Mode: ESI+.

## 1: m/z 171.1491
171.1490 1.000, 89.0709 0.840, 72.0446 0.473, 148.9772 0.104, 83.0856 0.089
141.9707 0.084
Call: Likely formula C9H18N2O ([M+H]+, ion C9H19N2O+). RT = 1.6 min.
Structure candidates for C9H18N2O [M+H]+, most likely first: 3-Cyclohexyl-1,1-dimethylurea, CN(C)C(=O)NC1CCCCC1: 14% | not listed: 86%
Annotated peaks: 72.0446 C3H6NO+ | 83.0856 C6H11+ | 89.0709 C3H9N2O+ | 171.1490 precursor

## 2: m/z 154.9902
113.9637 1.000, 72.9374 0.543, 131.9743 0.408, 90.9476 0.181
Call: Likely inorganic or metal-containing ion. RT = 1.7 min

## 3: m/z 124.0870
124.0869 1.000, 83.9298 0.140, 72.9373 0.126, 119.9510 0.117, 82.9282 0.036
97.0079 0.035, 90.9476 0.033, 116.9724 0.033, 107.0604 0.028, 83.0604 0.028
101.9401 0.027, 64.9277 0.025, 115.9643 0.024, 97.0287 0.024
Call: Likely formula C6H9N3 ([M+H]+, ion C6H10N3+). RT = 1.8 min

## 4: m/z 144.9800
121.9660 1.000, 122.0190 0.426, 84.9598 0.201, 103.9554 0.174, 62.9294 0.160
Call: Likely inorganic or metal-containing ion. RT = 2.0 min

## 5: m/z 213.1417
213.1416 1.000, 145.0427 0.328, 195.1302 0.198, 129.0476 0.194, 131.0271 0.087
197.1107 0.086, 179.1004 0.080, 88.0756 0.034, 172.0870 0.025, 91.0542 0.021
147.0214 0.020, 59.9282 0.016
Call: Precursor loses H2O to 195.1302. Formula: undetermined. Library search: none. RT = 2.0 min

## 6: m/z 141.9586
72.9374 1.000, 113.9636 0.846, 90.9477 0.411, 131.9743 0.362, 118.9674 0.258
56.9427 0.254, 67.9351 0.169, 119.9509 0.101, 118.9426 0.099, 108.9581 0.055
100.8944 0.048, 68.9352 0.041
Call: Likely inorganic or metal-containing ion. RT = 2.1 min

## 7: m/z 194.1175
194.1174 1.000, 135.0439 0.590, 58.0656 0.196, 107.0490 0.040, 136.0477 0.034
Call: [M]+ of C11H16NO2; a weak lead is (4-carboxyphenyl)methyl-trimethylazanium, C[N+](C)(C)Cc1ccc(C(=O)O)cc1 or something close to it. RT = 2.1 min.
Structure candidates for C11H16NO2 [M]+, most likely first: (4-carboxyphenyl)methyl-trimethylazanium, C[N+](C)(C)Cc1ccc(C(=O)O)cc1: 35% | (3-carboxyphenyl)methyl-trimethylazanium, C[N+](C)(C)Cc1cccc(C(=O)O)c1: 6% | not listed: 59%
Annotated peaks: 58.0656 C3H8N+ | 107.0490 C7H7O+ | 135.0439 C8H7O2+ | 194.1174 precursor

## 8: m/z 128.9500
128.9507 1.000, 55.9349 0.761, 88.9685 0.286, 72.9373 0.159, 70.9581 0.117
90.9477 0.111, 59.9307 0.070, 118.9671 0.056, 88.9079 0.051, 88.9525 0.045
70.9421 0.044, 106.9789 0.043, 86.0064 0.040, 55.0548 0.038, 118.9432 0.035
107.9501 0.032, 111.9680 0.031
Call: Likely inorganic or metal-containing ion. RT = 2.1 min

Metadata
Instrument: Q Exactive
Run type: blank
Method: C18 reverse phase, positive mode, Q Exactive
Study: ONR Primary - plasma
